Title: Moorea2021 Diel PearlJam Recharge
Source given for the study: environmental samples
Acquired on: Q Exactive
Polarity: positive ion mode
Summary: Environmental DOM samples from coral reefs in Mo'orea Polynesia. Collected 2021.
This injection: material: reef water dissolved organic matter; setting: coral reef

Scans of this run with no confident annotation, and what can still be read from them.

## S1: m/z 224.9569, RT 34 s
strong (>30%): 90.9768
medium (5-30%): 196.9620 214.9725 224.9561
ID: Reads as inorganic or metal-containing ion. (p = 0.80)

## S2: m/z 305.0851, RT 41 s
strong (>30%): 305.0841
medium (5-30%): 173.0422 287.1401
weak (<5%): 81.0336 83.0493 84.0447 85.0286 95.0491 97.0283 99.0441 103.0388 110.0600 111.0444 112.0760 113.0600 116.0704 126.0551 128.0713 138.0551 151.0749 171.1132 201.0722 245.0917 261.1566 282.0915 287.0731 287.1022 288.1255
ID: Best ion formula, uncertain: C10H18NaO9+. This ion alone may not settle the call.

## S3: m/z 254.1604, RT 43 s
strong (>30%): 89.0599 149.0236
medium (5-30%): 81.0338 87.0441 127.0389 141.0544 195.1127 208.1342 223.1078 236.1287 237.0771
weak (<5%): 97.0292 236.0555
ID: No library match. No formula scored well. Low-mass fragments fit 89.0599 C4H9O2+. Commonly read as 89.0599 (polyethylene glycol unit), though other structures fit.

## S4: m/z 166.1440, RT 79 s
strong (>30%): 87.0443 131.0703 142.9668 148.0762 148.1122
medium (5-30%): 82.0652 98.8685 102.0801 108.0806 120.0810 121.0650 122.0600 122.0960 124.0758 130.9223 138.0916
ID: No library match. No formula scored well.

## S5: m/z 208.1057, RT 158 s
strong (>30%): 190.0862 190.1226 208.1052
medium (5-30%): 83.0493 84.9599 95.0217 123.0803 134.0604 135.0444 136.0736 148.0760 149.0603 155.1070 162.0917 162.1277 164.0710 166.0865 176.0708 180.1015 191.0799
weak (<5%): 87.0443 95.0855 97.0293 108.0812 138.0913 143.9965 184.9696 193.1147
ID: Composition C8H15N3NaO2+; not identified further. This ion alone may not settle the call.

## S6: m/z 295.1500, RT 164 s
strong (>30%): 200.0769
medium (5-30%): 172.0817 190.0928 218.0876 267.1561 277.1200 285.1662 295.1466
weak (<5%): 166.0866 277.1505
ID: Best ion formula, uncertain: C11H23N2O7+. This spectrum alone may not be enough to confirm it. (p = 0.71).
Assigned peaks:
  166.0866: C9H12NO2+
  200.0769: C5H14NO7+ (loss of C6H9N)
  267.1561: C10H23N2O6+ (loss of CO)

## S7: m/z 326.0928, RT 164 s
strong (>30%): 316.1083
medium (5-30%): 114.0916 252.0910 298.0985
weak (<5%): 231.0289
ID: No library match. No formula scored well. Neutral losses: CO to 298.0985. Low-mass fragments fit 114.0916 C6H12NO+.

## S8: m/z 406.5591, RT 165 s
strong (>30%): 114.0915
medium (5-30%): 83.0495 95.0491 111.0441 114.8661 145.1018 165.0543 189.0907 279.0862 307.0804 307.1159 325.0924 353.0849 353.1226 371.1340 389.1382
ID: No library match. No formula scored well. Low-mass fragments fit 145.1018 C11H13+, 114.0915 C6H12NO+, 111.0441 C6H7O2+, 95.0491 C6H7O+, 83.0495 C5H7O+.

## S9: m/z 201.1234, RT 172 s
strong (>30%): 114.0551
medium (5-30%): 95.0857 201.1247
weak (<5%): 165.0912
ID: Ion C9H17N2O3+, likely [M+H]+ of C9H16N2O3; structure open. (p = 0.89).
Structure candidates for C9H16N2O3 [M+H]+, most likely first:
  dimorpholin-4-ylmethanone, O=C(N1CCOCC1)N1CCOCC1 0.46
  other 0.54
Assigned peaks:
  95.0857: C7H11+
  114.0551: C5H8NO2+ (loss of C4H9NO)
  201.1247: C9H17N2O3+ (precursor)

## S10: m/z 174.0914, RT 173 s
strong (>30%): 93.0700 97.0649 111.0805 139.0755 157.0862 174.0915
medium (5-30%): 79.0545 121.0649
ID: Best ion formula, uncertain: C11H12NO+.

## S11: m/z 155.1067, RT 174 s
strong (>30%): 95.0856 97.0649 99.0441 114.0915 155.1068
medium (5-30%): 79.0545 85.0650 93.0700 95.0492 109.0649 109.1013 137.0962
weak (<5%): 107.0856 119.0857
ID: Ion C9H15O2+, likely [M+H]+ of C9H14O2; structure open. (p = 0.78).
Assigned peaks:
  79.0545: C6H7+ (loss of C3H8O2)
  85.0650: C5H9O+ (loss of C4H6O)
  93.0700: C7H9+ (loss of C2H6O2)
  95.0492: C6H7O+ (loss of C3H8O)
  95.0856: C7H11+ (loss of C2H4O2)
  97.0649: C6H9O+ (loss of C3H6O)
  99.0441: C5H7O2+ (loss of C4H8)
  107.0856: C8H11+ (loss of CH4O2)
  109.0649: C7H9O+ (loss of C2H6O)
  109.1013: C8H13+ (loss of CH2O2)
  119.0857: C9H11+ (loss of 2 H2O)
  137.0962: C9H13O+ (loss of H2O)
  155.1068: C9H15O2+ (precursor)

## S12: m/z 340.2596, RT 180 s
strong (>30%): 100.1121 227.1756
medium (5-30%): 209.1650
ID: Best ion formula, uncertain: C18H34N3O3+. (p = 0.64).
Structure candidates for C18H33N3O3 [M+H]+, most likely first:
  O=C1CCCCCNC(=O)CCCCC(=O)NCCCCCCN1 (in silico) 0.11
  O=C1CCCCCNC(=O)CCCCCNC(=O)CCCCCN1 0.09
  other 0.80
Assigned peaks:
  100.1121: C6H14N+
  209.1650: C12H21N2O+
  227.1756: C12H23N2O2+

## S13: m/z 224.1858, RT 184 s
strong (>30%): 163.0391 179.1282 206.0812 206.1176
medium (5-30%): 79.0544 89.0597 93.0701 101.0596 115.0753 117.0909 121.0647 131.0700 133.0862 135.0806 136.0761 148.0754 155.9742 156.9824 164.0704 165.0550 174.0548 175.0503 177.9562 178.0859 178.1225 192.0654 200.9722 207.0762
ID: Best ion formula, uncertain: C10H26NO4+. This spectrum alone may not be enough to confirm it.

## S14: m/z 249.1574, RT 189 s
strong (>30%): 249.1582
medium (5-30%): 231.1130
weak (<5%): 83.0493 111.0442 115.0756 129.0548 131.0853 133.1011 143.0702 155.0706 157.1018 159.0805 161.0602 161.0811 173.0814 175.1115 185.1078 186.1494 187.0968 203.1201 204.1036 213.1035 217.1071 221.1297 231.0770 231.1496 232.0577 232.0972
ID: Composition C12H22N2NaO2+; not identified further. This ion alone may not settle the call.

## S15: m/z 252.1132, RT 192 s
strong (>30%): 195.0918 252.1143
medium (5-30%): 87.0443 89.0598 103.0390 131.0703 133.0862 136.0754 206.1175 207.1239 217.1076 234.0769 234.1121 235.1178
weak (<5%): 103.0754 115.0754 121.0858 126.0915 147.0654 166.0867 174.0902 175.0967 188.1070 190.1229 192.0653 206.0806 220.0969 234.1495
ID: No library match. No formula scored well. Low-mass fragments fit 136.0754 C8H10NO+, 133.0862 C6H13O3+. Commonly read as 133.0862 (polyethylene glycol unit), though other structures fit.
